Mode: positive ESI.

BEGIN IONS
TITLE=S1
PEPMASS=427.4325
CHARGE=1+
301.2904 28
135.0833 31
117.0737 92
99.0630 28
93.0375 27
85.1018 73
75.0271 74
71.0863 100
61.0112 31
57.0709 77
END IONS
By mass alone: 85.1018 C6H13+. Formula: undetermined. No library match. Eluted at 422 s. CE 30.

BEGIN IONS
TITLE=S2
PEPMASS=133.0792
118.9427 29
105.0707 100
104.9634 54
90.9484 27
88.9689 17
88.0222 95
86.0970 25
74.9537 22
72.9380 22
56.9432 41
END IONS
Best ion formula, uncertain: C5H13N2S+. Much of the strong signal is not assigned to this ion. Eluted at 422 s. CE 30.

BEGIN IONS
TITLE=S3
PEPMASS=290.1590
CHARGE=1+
255.1238 15 C13H19O5+ (H2O + NH3 lost)
237.1140 16 C13H17O4+ (2 H2O + NH3 lost)
227.1274 32
188.0710 19 C11H10NO2+ (C2H14O4 lost)
185.1166 16
169.0867 100 C9H13O3+ (C4H11NO3 lost)
167.1066 27 C10H15O2+ (C3H9NO4 lost)
139.1113 14 C9H15O+ (C4H9NO5 lost)
127.0754 25 C7H11O2+ (C6H13NO4 lost)
101.0603 17 C5H9O2+ (C8H15NO4 lost)
END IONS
Ion C13H24NO6+, likely [M+NH4]+ of C13H20O6; structure open. Eluted at 423 s. CE 30.
Candidates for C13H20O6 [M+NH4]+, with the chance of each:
  6,8-dioxotridecanedioic acid, O=C(O)CCCCC(=O)CC(=O)CCCCC(=O)O 5%
  CCC1CC(=O)OC(C)CC(=O)OC(C)CC(=O)O1 3%
  CC(C)(CC(=O)CC(=O)CC(C)(C)C(=O)O)C(=O)O (in silico) 3%
  something else 89%

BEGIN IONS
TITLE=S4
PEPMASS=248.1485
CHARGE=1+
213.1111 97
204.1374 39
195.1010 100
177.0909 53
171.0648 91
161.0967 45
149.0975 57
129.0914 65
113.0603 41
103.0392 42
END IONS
Ion C11H22NO5+, likely [M+NH4]+ of C11H18O5; structure open. Eluted at 423 s. CE 30.

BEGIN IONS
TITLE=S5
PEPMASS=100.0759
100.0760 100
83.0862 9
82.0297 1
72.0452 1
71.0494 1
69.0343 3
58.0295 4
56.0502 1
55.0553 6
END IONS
Precursor loses C2H4 to 72.0452, CH5N to 69.0343, C3H6 to 58.0295, CH3NO to 55.0553. By mass alone: 71.0494 C4H7O+. Formula: undetermined. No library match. Eluted at 423 s. CE 30.

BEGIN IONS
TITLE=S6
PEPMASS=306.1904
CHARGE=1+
253.1068 65
146.0825 100 C6H12NO3+ (C8H16O3 lost)
127.0759 57 C7H11O2+ (C7H17NO4 lost)
109.0647 69 C7H9O+ (C7H19NO5 lost)
97.0654 74 C6H9O+
END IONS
Best ion formula, uncertain: C14H28NO6+. Eluted at 423 s. CE 30.
Candidates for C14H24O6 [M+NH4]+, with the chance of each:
  OCC1CCCCC12OOC1(CCCCC1CO)OO2 7%
  CC(CCC=CC(=O)O)OC1OC(C)C(C)C(O)C1O 4%
  COC(=O)C=CCCC(C)OC1OC(C)C(O)CC1O (in silico) 4%
  something else 85%

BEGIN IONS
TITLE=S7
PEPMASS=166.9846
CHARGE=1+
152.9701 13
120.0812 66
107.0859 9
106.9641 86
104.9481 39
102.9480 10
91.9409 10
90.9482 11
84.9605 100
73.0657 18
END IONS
Reads as inorganic or metal-containing ion. Eluted at 424 s. CE 30.

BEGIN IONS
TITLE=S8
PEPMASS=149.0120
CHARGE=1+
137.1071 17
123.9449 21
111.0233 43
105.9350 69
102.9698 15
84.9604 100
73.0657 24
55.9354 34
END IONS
Reads as inorganic or metal-containing ion. Eluted at 424 s. CE 30.

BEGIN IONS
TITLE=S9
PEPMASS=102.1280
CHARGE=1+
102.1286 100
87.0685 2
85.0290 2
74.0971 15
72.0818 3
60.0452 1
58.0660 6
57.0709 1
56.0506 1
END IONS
Precursor loses C2H4 to 74.0971. By mass alone: 74.0971 C4H12N+. Formula: undetermined. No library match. Eluted at 425 s. CE 30.

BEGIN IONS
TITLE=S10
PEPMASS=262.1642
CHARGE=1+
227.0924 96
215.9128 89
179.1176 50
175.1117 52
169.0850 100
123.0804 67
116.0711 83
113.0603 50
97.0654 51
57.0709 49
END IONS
Best ion formula, uncertain: C12H24NO5+. This scan alone may not settle the call. Eluted at 425 s. CE 30.

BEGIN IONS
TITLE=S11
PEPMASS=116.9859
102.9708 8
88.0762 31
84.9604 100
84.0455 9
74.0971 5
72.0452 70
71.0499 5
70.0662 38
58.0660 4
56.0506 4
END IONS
Precursor loses CH4O to 84.9604. Formula: undetermined. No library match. Eluted at 426 s. CE 30.

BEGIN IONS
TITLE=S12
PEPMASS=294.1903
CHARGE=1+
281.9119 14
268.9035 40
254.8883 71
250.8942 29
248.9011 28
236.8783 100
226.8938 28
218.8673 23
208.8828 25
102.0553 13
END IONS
Reads as inorganic or metal-containing ion. Eluted at 426 s. CE 30.

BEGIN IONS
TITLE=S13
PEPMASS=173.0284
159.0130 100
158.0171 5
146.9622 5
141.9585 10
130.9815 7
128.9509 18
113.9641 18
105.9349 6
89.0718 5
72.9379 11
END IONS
Reads as inorganic or metal-containing ion. Eluted at 426 s. CE 30.

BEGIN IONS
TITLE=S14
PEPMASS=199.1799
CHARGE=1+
199.1808 67 C11H23N2O+ precursor
182.1895 20
181.0860 13
139.0755 9
121.1011 9 C9H13+ (C2H10N2O lost)
106.9641 10
100.0762 38 C5H10NO+ (C6H13N lost)
74.0971 100 C4H12N+ (C7H11NO lost)
72.0452 10 C3H6NO+ (C8H17N lost)
69.0708 12 C5H9+ (C6H14N2O lost)
END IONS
Ion C11H23N2O+, likely [M+H]+ of C11H22N2O; structure open. Class: Organic carbonic acids and derivatives. Eluted at 426 s. CE 30.
Candidates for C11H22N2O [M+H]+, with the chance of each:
  3-cyclohexyl-1,1-diethylurea, CCN(CC)C(=O)NC1CCCCC1 42%
  3-(cyclopentylmethyl)-1,1-diethylurea, CCN(CC)C(=O)NCC1CCCC1 6%
  something else 52%

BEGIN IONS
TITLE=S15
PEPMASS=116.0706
116.0711 48 C5H10NO2+ precursor
102.9708 6
88.0764 65 C4H10NO+ (CO lost)
84.9606 100
84.0448 27 C4H6NO+ (CH4O lost)
72.0453 48 C3H6NO+ (C2H4O lost)
71.0499 9 C4H7O+ (CH3NO lost)
70.0658 70 C4H8N+ (CH2O2 lost)
69.0708 28
56.0504 17 C3H6N+ (C2H4O2 lost)
END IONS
Ion C5H10NO2+, likely [M+H]+ of C5H9NO2; structure open. Eluted at 426 s. CE 30.

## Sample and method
Source: Homo sapiens
Mass spectrometer: Agilent 6545 QTOF
Material: breast cancer cells
Extract: 80% methanol
Strain: MDA-MB-231
Genotype: control (empty vector)
Sample: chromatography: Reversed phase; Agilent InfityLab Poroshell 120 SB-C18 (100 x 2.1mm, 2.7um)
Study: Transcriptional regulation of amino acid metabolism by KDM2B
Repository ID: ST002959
